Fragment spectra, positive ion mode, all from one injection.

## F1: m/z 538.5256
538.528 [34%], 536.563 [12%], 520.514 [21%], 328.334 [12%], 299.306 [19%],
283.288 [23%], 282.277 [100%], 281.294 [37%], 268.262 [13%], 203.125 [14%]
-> Precursor loses H2O to 520.514. Retention time: 9.8 min.

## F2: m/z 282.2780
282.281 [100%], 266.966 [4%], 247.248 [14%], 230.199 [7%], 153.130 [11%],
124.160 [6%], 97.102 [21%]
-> Composition C18H36NO+; not identified further. Retention time: 9.8 min.

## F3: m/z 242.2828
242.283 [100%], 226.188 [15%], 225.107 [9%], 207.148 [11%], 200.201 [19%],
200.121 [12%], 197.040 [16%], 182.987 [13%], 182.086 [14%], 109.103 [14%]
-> Tentative composition C16H36N+. A better scan would help confirm this. Retention time: 9.8 min.

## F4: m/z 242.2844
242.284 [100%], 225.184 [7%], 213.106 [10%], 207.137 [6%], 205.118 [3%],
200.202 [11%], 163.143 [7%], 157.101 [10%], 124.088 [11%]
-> Tentative composition C16H36N+. Retention time: 9.8 min.

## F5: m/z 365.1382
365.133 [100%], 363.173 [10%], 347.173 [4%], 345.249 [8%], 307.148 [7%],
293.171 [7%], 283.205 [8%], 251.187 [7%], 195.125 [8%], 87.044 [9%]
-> Tentative composition C20H22NaO5+. Another ion of the same compound would help confirm this. Retention time: 9.9 min.

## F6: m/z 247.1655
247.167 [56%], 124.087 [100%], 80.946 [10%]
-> Tentative composition C12H19N6+. Retention time: 9.9 min.

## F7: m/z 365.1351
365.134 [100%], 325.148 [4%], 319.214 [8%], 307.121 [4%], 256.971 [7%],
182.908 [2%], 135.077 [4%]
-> Tentative composition C20H22NaO5+. Another ion of the same compound would help confirm this. Retention time: 9.9 min.

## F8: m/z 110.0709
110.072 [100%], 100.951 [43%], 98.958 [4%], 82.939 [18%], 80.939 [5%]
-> Tentative composition C5H8N3+. A better scan would help confirm this. Retention time: 9.9 min.

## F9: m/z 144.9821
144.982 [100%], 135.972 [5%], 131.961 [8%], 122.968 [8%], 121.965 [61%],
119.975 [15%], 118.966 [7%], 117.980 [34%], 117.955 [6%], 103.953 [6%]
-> Likely inorganic or metal-containing ion. Retention time: 10.0 min.

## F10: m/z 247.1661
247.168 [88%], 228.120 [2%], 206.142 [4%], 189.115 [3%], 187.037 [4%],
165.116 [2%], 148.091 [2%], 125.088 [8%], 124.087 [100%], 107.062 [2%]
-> Composition C12H19N6+; not identified further. A better scan would help confirm this. Retention time: 10.0 min.

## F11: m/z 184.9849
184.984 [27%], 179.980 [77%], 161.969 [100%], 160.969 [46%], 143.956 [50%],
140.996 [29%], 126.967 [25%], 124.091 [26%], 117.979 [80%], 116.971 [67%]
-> Likely inorganic or metal-containing ion. Retention time: 10.0 min.

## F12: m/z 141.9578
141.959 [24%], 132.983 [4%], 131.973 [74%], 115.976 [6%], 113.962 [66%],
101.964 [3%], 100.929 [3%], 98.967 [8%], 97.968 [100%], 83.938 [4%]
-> Likely inorganic or metal-containing ion. Retention time: 10.0 min.

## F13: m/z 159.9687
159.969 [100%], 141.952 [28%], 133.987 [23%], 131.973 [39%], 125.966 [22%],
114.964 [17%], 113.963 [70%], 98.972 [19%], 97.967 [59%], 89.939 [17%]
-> Tentative composition C4H2NO4S+. A better scan would help confirm this. Retention time: 10.0 min.

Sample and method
Organism or sample type: Homo sapiens
MS platform: maXis
Preparation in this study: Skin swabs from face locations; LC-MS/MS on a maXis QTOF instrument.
This injection: treatment: Colgate facial cleanser; material: facial skin swab; time: day 1, 24 hours after first use
Data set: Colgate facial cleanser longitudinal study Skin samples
